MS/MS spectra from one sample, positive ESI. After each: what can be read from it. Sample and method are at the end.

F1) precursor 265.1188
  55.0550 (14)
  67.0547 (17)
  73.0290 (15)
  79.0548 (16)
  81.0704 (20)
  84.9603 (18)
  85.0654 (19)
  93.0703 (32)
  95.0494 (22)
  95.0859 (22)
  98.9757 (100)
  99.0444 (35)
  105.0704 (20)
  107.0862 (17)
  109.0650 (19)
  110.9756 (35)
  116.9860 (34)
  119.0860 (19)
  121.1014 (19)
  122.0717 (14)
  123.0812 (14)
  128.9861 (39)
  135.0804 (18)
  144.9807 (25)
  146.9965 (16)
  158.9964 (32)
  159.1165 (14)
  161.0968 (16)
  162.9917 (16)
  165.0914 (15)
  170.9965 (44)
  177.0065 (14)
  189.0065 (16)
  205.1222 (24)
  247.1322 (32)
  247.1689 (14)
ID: Ion formula C13H17N2O4+; adduct and structure open. This scan alone may not settle the call. (p = 0.91). Observed at 25 s.
Assigned peaks: m/z 55.0550 C4H7+ | m/z 67.0547 C5H7+ | m/z 73.0290 C3H5O2+ | m/z 79.0548 C6H7+ | m/z 81.0704 C6H9+ | m/z 85.0654 C5H9O+ | m/z 93.0703 C7H9+ | m/z 95.0494 C6H7O+ | m/z 95.0859 C7H11+ | m/z 99.0444 C5H7O2+ | m/z 105.0704 C8H9+ | m/z 107.0862 C8H11+ | m/z 109.0650 C7H9O+ | m/z 119.0860 C9H11+ | m/z 121.1014 C9H13+ | m/z 122.0717 C8H10O+• | m/z 123.0812 C8H11O+ | m/z 135.0804 C9H11O+ | m/z 159.1165 C12H15+ | m/z 161.0968 C11H13O+ | m/z 165.0914 C10H13O2+

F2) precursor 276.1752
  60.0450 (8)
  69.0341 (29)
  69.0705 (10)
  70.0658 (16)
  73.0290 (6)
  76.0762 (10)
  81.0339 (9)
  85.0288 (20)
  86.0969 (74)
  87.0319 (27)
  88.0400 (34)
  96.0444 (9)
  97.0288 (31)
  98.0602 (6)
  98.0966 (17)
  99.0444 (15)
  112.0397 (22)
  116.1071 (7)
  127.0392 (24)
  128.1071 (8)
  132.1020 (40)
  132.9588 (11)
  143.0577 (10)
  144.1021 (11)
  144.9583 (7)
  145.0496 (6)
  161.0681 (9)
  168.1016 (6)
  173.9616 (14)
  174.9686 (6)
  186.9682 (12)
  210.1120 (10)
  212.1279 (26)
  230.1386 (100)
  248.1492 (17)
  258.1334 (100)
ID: Reads as inorganic or metal-containing ion. This scan alone may not settle the call. (p = 0.78). Observed at 26 s.

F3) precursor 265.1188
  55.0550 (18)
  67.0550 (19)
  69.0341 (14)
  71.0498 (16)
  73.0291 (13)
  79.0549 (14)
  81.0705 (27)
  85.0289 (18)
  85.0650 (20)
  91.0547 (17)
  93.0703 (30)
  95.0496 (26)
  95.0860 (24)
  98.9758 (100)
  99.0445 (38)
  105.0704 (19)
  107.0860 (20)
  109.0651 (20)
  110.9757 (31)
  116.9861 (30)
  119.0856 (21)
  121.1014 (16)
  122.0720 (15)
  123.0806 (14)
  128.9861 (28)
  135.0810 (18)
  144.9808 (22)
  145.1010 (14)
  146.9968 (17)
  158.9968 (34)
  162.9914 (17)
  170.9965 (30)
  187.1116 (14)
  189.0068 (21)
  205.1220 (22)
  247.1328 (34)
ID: Ion formula C13H17N2O4+; adduct and structure open. This scan alone may not settle the call. (p = 0.91). Observed at 26 s.
Assigned peaks: m/z 55.0550 C4H7+ | m/z 67.0550 C5H7+ | m/z 69.0341 C4H5O+ | m/z 71.0498 C4H7O+ | m/z 73.0291 C3H5O2+ | m/z 79.0549 C6H7+ | m/z 81.0705 C6H9+ | m/z 85.0289 C4H5O2+ | m/z 85.0650 C5H9O+ | m/z 91.0547 C7H7+ | m/z 93.0703 C7H9+ | m/z 95.0496 C6H7O+ | m/z 95.0860 C7H11+ | m/z 99.0445 C5H7O2+ | m/z 105.0704 C8H9+ | m/z 107.0860 C8H11+ | m/z 109.0651 C7H9O+ | m/z 119.0856 C9H11+ | m/z 121.1014 C9H13+ | m/z 122.0720 C8H10O+• | m/z 123.0806 C8H11O+ | m/z 135.0810 C9H11O+ | m/z 145.1010 C11H13+

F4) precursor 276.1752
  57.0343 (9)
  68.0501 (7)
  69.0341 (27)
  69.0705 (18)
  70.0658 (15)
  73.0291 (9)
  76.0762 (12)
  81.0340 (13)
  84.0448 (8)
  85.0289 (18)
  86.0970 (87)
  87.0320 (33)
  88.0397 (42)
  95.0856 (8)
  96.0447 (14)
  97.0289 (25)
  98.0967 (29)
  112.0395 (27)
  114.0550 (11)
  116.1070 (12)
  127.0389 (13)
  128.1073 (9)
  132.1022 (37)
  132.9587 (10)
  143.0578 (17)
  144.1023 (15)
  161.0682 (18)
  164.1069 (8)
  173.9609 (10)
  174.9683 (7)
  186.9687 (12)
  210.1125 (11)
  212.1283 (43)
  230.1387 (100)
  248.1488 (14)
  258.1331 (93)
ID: Reads as inorganic or metal-containing ion. This scan alone may not settle the call. (p = 0.78). Observed at 26 s.

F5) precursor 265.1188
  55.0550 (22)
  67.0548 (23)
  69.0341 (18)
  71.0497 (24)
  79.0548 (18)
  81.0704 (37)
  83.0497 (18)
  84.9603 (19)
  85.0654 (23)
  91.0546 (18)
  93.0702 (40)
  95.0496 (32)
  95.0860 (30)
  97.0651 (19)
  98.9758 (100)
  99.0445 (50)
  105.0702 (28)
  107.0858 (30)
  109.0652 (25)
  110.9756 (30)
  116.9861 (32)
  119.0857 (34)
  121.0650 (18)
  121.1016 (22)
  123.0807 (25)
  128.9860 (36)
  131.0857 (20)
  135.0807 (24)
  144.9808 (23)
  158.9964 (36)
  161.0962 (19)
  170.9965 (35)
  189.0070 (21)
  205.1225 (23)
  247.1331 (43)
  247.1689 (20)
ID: Ion formula C13H17N2O4+; adduct and structure open. This scan alone may not settle the call. (p = 0.91). Observed at 27 s.
Assigned peaks: m/z 55.0550 C4H7+ | m/z 67.0548 C5H7+ | m/z 69.0341 C4H5O+ | m/z 71.0497 C4H7O+ | m/z 79.0548 C6H7+ | m/z 81.0704 C6H9+ | m/z 83.0497 C5H7O+ | m/z 85.0654 C5H9O+ | m/z 91.0546 C7H7+ | m/z 93.0702 C7H9+ | m/z 95.0496 C6H7O+ | m/z 95.0860 C7H11+ | m/z 97.0651 C6H9O+ | m/z 99.0445 C5H7O2+ | m/z 105.0702 C8H9+ | m/z 107.0858 C8H11+ | m/z 109.0652 C7H9O+ | m/z 119.0857 C9H11+ | m/z 121.0650 C8H9O+ | m/z 121.1016 C9H13+ | m/z 123.0807 C8H11O+ | m/z 131.0857 C10H11+ | m/z 135.0807 C9H11O+ | m/z 161.0962 C11H13O+

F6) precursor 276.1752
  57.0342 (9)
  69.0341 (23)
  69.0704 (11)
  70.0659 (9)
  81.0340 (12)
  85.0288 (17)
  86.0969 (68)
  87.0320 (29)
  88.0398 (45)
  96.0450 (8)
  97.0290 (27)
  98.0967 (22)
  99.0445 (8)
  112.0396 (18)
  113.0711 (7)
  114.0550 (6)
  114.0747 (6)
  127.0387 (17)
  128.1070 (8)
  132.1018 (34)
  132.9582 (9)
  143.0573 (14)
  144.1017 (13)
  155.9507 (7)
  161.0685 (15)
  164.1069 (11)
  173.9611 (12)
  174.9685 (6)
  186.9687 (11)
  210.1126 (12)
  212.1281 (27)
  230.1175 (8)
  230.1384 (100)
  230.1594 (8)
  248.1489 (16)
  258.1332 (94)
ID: Reads as inorganic or metal-containing ion. This scan alone may not settle the call. (p = 0.78). Observed at 27 s.

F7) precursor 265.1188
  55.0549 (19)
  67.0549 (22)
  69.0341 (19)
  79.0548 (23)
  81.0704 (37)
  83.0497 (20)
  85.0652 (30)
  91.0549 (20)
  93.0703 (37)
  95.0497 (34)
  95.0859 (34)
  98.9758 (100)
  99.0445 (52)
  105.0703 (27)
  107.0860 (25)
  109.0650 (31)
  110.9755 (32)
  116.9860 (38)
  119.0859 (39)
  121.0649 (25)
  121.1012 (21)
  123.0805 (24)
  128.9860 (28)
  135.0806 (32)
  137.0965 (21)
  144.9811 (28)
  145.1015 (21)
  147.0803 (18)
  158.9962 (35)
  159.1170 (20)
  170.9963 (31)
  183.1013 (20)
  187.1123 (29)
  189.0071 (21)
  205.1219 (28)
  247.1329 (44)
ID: Ion formula C13H17N2O4+; adduct and structure open. This scan alone may not settle the call. (p = 0.91). Observed at 27 s.
Assigned peaks: m/z 55.0549 C4H7+ | m/z 67.0549 C5H7+ | m/z 69.0341 C4H5O+ | m/z 79.0548 C6H7+ | m/z 81.0704 C6H9+ | m/z 83.0497 C5H7O+ | m/z 85.0652 C5H9O+ | m/z 91.0549 C7H7+ | m/z 93.0703 C7H9+ | m/z 95.0497 C6H7O+ | m/z 95.0859 C7H11+ | m/z 99.0445 C5H7O2+ | m/z 105.0703 C8H9+ | m/z 107.0860 C8H11+ | m/z 109.0650 C7H9O+ | m/z 119.0859 C9H11+ | m/z 121.0649 C8H9O+ | m/z 121.1012 C9H13+ | m/z 123.0805 C8H11O+ | m/z 135.0806 C9H11O+ | m/z 137.0965 C9H13O+ | m/z 145.1015 C11H13+ | m/z 147.0803 C10H11O+ | m/z 159.1170 C12H15+ | m/z 183.1013 C10H15O3+

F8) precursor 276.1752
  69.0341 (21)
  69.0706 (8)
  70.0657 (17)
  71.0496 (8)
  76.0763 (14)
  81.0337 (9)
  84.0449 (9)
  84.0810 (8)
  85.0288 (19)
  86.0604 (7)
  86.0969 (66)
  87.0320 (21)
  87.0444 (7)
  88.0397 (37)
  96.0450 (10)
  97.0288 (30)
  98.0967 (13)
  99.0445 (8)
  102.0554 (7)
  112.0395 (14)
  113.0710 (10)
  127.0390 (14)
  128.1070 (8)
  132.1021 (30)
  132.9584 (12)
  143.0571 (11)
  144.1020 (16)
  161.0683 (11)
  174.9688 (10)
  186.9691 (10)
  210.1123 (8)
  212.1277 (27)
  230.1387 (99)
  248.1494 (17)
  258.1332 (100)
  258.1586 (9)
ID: Reads as inorganic or metal-containing ion. This scan alone may not settle the call. (p = 0.78). Observed at 27 s.

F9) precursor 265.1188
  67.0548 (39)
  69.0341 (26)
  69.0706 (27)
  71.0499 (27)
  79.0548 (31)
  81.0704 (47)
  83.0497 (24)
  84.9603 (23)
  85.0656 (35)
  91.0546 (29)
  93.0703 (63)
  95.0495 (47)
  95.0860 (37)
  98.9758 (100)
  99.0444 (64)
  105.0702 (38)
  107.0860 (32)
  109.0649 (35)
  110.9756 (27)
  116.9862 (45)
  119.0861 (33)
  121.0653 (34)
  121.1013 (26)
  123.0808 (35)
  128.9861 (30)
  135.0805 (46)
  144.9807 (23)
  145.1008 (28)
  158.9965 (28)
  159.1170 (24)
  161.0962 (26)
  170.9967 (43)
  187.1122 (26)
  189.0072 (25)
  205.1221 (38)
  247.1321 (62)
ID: Ion formula C13H17N2O4+; adduct and structure open. This scan alone may not settle the call. (p = 0.91). Observed at 28 s.
Assigned peaks: m/z 67.0548 C5H7+ | m/z 69.0341 C4H5O+ | m/z 69.0706 C5H9+ | m/z 71.0499 C4H7O+ | m/z 79.0548 C6H7+ | m/z 81.0704 C6H9+ | m/z 83.0497 C5H7O+ | m/z 85.0656 C5H9O+ | m/z 91.0546 C7H7+ | m/z 93.0703 C7H9+ | m/z 95.0495 C6H7O+ | m/z 95.0860 C7H11+ | m/z 99.0444 C5H7O2+ | m/z 105.0702 C8H9+ | m/z 107.0860 C8H11+ | m/z 109.0649 C7H9O+ | m/z 119.0861 C9H11+ | m/z 121.0653 C8H9O+ | m/z 121.1013 C9H13+ | m/z 123.0808 C8H11O+ | m/z 135.0805 C9H11O+ | m/z 145.1008 C11H13+ | m/z 159.1170 C12H15+ | m/z 161.0962 C11H13O+

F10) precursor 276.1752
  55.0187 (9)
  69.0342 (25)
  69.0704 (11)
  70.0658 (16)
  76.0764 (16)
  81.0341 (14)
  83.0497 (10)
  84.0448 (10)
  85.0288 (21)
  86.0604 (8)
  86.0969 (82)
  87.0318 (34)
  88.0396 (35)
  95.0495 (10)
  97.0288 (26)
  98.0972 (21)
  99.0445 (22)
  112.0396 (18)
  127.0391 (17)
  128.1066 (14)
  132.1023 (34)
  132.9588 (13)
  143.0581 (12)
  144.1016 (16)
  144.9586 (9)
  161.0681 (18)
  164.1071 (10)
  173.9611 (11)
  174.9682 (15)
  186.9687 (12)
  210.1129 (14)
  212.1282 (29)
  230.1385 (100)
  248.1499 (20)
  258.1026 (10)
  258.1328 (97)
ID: Reads as inorganic or metal-containing ion. This scan alone may not settle the call. (p = 0.78). Observed at 28 s.

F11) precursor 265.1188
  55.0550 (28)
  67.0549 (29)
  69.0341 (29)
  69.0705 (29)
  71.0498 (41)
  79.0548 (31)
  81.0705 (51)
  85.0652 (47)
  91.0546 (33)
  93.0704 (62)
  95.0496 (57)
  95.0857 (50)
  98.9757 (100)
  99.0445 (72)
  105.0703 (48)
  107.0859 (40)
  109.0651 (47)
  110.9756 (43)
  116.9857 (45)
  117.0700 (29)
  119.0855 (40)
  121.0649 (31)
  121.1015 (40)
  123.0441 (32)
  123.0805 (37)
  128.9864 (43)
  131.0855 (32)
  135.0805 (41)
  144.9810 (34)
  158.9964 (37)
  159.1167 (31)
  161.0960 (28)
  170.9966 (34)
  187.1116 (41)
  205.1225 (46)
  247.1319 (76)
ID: Ion formula C13H17N2O4+; adduct and structure open. This scan alone may not settle the call. (p = 0.91). Observed at 29 s.
Assigned peaks: m/z 55.0550 C4H7+ | m/z 67.0549 C5H7+ | m/z 69.0341 C4H5O+ | m/z 69.0705 C5H9+ | m/z 71.0498 C4H7O+ | m/z 79.0548 C6H7+ | m/z 81.0705 C6H9+ | m/z 85.0652 C5H9O+ | m/z 91.0546 C7H7+ | m/z 93.0704 C7H9+ | m/z 95.0496 C6H7O+ | m/z 95.0857 C7H11+ | m/z 99.0445 C5H7O2+ | m/z 105.0703 C8H9+ | m/z 107.0859 C8H11+ | m/z 109.0651 C7H9O+ | m/z 117.0700 C9H9+ | m/z 119.0855 C9H11+ | m/z 121.0649 C8H9O+ | m/z 121.1015 C9H13+ | m/z 123.0441 C7H7O2+ | m/z 123.0805 C8H11O+ | m/z 131.0855 C10H11+ | m/z 135.0805 C9H11O+ | m/z 159.1167 C12H15+ | m/z 161.0960 C11H13O+

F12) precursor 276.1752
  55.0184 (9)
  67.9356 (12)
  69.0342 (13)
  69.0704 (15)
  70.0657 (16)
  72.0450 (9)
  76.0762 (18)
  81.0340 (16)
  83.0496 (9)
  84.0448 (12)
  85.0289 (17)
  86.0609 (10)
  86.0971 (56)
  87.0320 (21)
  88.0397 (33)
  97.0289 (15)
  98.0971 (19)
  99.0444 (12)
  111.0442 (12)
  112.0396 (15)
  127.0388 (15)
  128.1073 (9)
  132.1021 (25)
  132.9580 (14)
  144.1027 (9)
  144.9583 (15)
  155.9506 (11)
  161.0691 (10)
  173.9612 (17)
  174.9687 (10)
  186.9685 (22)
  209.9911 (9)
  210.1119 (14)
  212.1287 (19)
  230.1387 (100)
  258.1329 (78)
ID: Reads as inorganic or metal-containing ion. This scan alone may not settle the call. (p = 0.78). Observed at 29 s.

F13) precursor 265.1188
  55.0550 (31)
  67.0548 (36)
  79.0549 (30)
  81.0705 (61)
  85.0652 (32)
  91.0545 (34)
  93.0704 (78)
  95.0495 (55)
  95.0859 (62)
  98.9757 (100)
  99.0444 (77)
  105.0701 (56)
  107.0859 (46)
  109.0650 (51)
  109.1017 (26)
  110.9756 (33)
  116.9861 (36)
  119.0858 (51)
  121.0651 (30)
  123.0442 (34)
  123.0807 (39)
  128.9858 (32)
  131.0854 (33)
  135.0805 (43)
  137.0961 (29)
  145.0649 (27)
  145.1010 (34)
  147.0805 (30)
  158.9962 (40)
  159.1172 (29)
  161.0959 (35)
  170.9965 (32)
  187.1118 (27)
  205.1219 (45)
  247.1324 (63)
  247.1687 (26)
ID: Ion formula C13H17N2O4+; adduct and structure open. This scan alone may not settle the call. (p = 0.91). Observed at 29 s.
Assigned peaks: m/z 55.0550 C4H7+ | m/z 67.0548 C5H7+ | m/z 79.0549 C6H7+ | m/z 81.0705 C6H9+ | m/z 85.0652 C5H9O+ | m/z 91.0545 C7H7+ | m/z 93.0704 C7H9+ | m/z 95.0495 C6H7O+ | m/z 95.0859 C7H11+ | m/z 99.0444 C5H7O2+ | m/z 105.0701 C8H9+ | m/z 107.0859 C8H11+ | m/z 109.0650 C7H9O+ | m/z 109.1017 C8H13+ | m/z 119.0858 C9H11+ | m/z 121.0651 C8H9O+ | m/z 123.0442 C7H7O2+ | m/z 123.0807 C8H11O+ | m/z 131.0854 C10H11+ | m/z 135.0805 C9H11O+ | m/z 137.0961 C9H13O+ | m/z 145.0649 C10H9O+ | m/z 145.1010 C11H13+ | m/z 147.0805 C10H11O+ | m/z 159.1172 C12H15+ | m/z 161.0959 C11H13O+

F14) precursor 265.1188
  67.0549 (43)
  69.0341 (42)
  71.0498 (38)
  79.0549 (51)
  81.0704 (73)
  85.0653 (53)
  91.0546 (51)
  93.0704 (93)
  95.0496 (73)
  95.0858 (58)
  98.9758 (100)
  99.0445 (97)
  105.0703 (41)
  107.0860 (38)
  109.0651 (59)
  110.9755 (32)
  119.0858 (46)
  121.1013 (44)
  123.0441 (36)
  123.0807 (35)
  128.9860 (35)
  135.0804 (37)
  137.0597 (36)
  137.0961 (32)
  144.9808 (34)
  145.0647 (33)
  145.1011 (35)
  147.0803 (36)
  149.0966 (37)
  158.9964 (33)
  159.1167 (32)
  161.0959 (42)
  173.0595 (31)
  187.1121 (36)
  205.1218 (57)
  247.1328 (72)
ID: Ion formula C13H17N2O4+; adduct and structure open. This scan alone may not settle the call. (p = 0.91). Observed at 30 s.
Assigned peaks: m/z 67.0549 C5H7+ | m/z 69.0341 C4H5O+ | m/z 71.0498 C4H7O+ | m/z 79.0549 C6H7+ | m/z 81.0704 C6H9+ | m/z 85.0653 C5H9O+ | m/z 91.0546 C7H7+ | m/z 93.0704 C7H9+ | m/z 95.0496 C6H7O+ | m/z 95.0858 C7H11+ | m/z 99.0445 C5H7O2+ | m/z 105.0703 C8H9+ | m/z 107.0860 C8H11+ | m/z 109.0651 C7H9O+ | m/z 119.0858 C9H11+ | m/z 121.1013 C9H13+ | m/z 123.0441 C7H7O2+ | m/z 123.0807 C8H11O+ | m/z 135.0804 C9H11O+ | m/z 137.0597 C8H9O2+ | m/z 137.0961 C9H13O+ | m/z 145.0647 C10H9O+ | m/z 145.1011 C11H13+ | m/z 147.0803 C10H11O+ | m/z 149.0966 C10H13O+ | m/z 159.1167 C12H15+ | m/z 161.0959 C11H13O+ | m/z 173.0595 C11H9O2+

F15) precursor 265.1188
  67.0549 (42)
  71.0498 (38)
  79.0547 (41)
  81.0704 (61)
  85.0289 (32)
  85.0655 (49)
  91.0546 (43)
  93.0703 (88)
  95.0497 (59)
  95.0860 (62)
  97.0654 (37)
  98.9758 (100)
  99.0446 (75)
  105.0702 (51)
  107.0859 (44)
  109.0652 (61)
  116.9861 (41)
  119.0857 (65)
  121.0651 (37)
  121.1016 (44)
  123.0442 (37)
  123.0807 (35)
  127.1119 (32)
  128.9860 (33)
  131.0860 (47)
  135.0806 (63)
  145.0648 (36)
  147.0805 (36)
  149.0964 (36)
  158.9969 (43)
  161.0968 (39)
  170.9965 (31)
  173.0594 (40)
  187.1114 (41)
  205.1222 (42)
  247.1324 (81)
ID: Ion formula C13H17N2O4+; adduct and structure open. This scan alone may not settle the call. (p = 0.91). Observed at 30 s.
Assigned peaks: m/z 67.0549 C5H7+ | m/z 71.0498 C4H7O+ | m/z 79.0547 C6H7+ | m/z 81.0704 C6H9+ | m/z 85.0289 C4H5O2+ | m/z 85.0655 C5H9O+ | m/z 91.0546 C7H7+ | m/z 93.0703 C7H9+ | m/z 95.0497 C6H7O+ | m/z 95.0860 C7H11+ | m/z 97.0654 C6H9O+ | m/z 99.0446 C5H7O2+ | m/z 105.0702 C8H9+ | m/z 107.0859 C8H11+ | m/z 109.0652 C7H9O+ | m/z 119.0857 C9H11+ | m/z 121.0651 C8H9O+ | m/z 121.1016 C9H13+ | m/z 123.0442 C7H7O2+ | m/z 123.0807 C8H11O+ | m/z 131.0860 C10H11+ | m/z 135.0806 C9H11O+ | m/z 145.0648 C10H9O+ | m/z 147.0805 C10H11O+ | m/z 149.0964 C10H13O+ | m/z 161.0968 C11H13O+ | m/z 173.0594 C11H9O2+

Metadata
Source given for the study: chemicals
Mass spectrometer: Q Exactive Plus
This injection: dose: 0.1 uM; time: 40320 min; material: hydroxybupropion; setting: Metal surface
Data set: Swabbing Project Massive Documents data
Tags: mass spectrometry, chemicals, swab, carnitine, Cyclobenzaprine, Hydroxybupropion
